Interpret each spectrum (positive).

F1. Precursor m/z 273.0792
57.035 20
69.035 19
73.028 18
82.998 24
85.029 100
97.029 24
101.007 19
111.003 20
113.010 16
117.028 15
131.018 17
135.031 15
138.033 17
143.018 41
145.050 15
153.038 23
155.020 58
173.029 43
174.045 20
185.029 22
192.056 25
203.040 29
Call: Small ions: 97.029 C5H5O2+, 85.029 C4H5O2+, 73.028 C3H5O2+, 69.035 C4H5O+. Eluted at 76 s.

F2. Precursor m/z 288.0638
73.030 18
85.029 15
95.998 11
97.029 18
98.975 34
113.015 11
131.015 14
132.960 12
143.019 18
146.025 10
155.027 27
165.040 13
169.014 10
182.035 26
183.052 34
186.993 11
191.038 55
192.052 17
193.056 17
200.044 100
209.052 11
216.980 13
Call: Ranked ion formulas (unconfirmed): C10H14N3O5S+, score 0.41. Small ions: 97.029 C5H5O2+, 85.029 C4H5O2+. Eluted at 83 s.

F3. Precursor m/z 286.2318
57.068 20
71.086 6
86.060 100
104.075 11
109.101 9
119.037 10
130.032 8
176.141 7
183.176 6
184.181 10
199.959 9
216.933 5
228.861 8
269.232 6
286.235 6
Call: Small ions: 109.101 C8H13+, 86.060 C4H8NO+, 71.086 C5H11+. Eluted at 1064 s.

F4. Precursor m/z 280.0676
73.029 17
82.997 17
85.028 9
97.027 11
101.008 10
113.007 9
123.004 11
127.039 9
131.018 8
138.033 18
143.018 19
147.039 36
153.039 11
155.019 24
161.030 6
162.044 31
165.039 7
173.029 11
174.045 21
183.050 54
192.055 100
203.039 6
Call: Small ions: 85.028 C4H5O2+, 73.029 C3H5O2+. Eluted at 83 s.

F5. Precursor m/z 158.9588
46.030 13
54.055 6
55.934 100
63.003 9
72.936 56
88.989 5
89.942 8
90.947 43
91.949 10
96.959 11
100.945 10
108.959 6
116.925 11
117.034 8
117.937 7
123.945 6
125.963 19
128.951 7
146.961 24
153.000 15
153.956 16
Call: Reads as inorganic or metal-containing ion. Eluted at 819 s.

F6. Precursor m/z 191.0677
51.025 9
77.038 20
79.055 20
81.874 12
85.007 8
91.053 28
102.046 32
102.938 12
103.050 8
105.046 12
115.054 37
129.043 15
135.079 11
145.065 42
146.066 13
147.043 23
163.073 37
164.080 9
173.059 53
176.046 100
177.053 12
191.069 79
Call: Mass differences fit CO to 163.073. Small ions: 79.055 C6H7+, 77.038 C6H5+. Eluted at 369 s.

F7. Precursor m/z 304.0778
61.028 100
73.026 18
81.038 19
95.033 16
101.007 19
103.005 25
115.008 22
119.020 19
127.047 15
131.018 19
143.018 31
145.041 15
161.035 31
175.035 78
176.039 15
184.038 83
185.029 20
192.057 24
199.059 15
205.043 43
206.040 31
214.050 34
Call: Best ion formula, uncertain: C15H14NO6+. A better scan would help confirm this. Some main peaks are unassigned, so the spectrum may be mixed. Eluted at 78 s.

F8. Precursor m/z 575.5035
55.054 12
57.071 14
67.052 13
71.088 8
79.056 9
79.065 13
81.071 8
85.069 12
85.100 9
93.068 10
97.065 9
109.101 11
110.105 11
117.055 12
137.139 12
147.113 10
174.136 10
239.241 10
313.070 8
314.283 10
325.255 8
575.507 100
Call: Best ion formula, uncertain: C37H67O4+. Eluted at 1520 s.

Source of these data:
Organism or sample type: Nepenthes x ventrata
Instrument: Bruker Daltonics maXis series
This injection: extract: polar (methanol buffer); method: diluted 1:10 injection, positive mode; material: pitcher tissue; treatment: fed Drosophila melanogaster; time: 72 h
Study: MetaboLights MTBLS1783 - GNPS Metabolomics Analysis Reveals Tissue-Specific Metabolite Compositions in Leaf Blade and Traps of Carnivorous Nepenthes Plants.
Keywords: GNPS Metabolomics MetaboLights
